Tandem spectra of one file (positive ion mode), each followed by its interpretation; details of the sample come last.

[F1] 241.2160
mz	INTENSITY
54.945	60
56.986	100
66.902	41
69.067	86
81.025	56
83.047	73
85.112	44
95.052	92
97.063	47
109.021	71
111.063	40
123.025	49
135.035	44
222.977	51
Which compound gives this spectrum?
Best ion formula, uncertain: C15H29O2+. Much of the strong signal is not assigned to this ion. It comes off at 13.5 min.

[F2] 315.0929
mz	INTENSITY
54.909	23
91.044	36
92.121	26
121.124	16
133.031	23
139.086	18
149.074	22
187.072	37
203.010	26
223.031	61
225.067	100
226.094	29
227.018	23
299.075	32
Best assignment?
Likely siloxane background ion. A better scan would help confirm this. (p = 0.93). It comes off at 13.5 min.

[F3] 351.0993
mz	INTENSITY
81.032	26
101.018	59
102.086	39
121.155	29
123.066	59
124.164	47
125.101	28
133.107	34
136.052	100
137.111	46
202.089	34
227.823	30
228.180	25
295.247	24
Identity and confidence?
Best ion formula, uncertain: C19H20KO4+. Another ion of the same compound would help confirm this. It comes off at 13.5 min.

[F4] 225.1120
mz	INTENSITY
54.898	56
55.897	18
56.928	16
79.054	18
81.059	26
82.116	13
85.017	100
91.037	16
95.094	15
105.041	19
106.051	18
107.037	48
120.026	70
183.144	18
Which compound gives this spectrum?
The ion is C12H17O4+. A better scan would help confirm this. Much of the strong signal is not assigned to this ion. It comes off at 13.5 min.

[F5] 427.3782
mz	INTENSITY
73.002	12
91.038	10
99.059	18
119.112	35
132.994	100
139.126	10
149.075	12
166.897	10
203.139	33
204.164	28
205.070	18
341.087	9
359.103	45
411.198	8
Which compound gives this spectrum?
Best ion formula, uncertain: C26H51O4+. A better scan would help confirm this. Much of the strong signal is not assigned to this ion. It comes off at 13.5 min.

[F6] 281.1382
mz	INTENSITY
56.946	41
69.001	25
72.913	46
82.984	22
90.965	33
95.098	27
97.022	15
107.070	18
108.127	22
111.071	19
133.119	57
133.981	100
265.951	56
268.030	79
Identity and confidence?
The ion is C15H21O5+. A better scan would help confirm this. Much of the strong signal is not assigned to this ion. It comes off at 13.5 min.

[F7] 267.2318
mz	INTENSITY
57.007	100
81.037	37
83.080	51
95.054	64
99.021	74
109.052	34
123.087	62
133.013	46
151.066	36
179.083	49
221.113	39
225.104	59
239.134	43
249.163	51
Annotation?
Best ion formula, uncertain: C17H31O2+. Much of the strong signal is not assigned to this ion. It comes off at 13.5 min.

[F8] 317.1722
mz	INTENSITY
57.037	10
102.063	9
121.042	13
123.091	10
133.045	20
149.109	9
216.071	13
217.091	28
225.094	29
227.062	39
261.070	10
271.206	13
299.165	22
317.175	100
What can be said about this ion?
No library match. No confident formula. It comes off at 13.5 min.

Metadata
Organism: Homo sapiens
Acquired on: Orbitrap Eclipse
Study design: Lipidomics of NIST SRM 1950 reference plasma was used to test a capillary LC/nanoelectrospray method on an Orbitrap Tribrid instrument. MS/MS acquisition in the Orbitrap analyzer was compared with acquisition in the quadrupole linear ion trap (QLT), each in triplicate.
Method: MS/MS in quadrupole linear ion trap
Material: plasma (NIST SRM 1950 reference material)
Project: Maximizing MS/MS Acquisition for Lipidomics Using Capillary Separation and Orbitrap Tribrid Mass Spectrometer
Tags: lipidomics, nanoLC, tribrid instrument
MassIVE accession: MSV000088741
